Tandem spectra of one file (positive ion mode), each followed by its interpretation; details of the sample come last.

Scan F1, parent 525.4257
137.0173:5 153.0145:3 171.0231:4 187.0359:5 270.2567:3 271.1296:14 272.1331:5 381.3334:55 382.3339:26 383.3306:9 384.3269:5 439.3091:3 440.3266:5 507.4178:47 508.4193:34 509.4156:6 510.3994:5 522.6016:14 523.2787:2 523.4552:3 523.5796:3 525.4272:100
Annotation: Tentative formulas, best first: C30H57N2O5+ (75% of fragment height). Elutes at 541 s.

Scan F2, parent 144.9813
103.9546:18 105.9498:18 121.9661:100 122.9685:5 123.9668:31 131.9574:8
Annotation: Reads as inorganic or metal-containing ion. Elutes at 534 s.

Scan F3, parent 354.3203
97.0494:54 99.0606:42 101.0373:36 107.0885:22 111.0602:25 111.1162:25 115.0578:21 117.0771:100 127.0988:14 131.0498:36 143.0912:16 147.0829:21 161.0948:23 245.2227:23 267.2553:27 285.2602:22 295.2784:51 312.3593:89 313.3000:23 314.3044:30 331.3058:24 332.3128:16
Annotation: Small ions: 111.1162 C8H15+, 97.0494 C3H5N4+. Elutes at 455 s.

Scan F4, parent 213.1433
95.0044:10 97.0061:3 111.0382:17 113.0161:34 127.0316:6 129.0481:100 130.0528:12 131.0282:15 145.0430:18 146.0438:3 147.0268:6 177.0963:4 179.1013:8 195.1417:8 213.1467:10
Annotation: Tentative formulas, best first: C11H21N2S+ (36% of fragment height). Elutes at 139 s.

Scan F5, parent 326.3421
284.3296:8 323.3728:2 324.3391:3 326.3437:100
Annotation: Ion formula probably C21H44NO+. Elutes at 508 s.
Peaks:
  284.3296 C19H42N+
Candidates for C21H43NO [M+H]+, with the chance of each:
  N-nonadecylacetamide, CCCCCCCCCCCCCCCCCCCNC(C)=O: 0.22
  other: 0.78

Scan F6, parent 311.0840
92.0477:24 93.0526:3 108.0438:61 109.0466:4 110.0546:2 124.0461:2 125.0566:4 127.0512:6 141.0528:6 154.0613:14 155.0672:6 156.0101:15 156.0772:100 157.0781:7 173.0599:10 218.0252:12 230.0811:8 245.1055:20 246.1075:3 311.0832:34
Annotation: Likely Sulfadimethoxine, COc1cc(NS(=O)(=O)c2ccc(N)cc2)nc(OC)n1 (C12H14N4O4S, [M+H]+). Likely class: Benzene and substituted derivatives. Elutes at 174 s.
Peaks:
  311.0832 C12H15N4O4S+ (precursor)
  245.1055 C12H13N4O2+
  156.0772 C6H10N3O2+
  154.0613 C6H8N3O2+
  127.0512 C5H7N2O2+
  125.0566 C2H9N2O4+
  108.0438 C6H6NO+
Candidates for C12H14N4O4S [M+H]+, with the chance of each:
  Sulfadimethoxine, COc1cc(NS(=O)(=O)c2ccc(N)cc2)nc(OC)n1: 0.78
  sulphamoprine, COc1cc(OC)nc(NS(=O)(=O)c2ccc(N)cc2)n1: 0.09
  Sulfadoxine, COc1ncnc(NS(=O)(=O)c2ccc(N)cc2)c1OC: 0.05
  other: 0.08

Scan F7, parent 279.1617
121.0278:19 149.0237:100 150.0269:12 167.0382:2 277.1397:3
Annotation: Tentatively Dibutyl phthalate, CCCCOC(=O)c1ccccc1C(=O)OCCCC or a related isomer (C16H22O4, [M+H]+). Likely class: Benzene and substituted derivatives. Elutes at 350 s.
Peaks:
  149.0237 C8H5O3+
  121.0278 C7H5O2+
Candidates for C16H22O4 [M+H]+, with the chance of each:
  Dibutyl phthalate, CCCCOC(=O)c1ccccc1C(=O)OCCCC: 0.52
  Diisobutyl phthalate, CC(C)COC(=O)c1ccccc1C(=O)OCC(C)C: 0.15
  MEHP, CCCCC(CC)COC(=O)c1ccccc1C(=O)O: 0.03
  other: 0.30

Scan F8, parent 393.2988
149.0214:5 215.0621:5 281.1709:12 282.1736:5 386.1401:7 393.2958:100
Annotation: Ion formula probably C22H42NaO4+. Elutes at 183 s.

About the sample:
Mass spectrometer: micrOTOF-Q II
Run type: pooled QC
Title: Marine Actinos including LomC and Lym standards
Tags: marine actinomycetes, antibiotics, microbial coculture
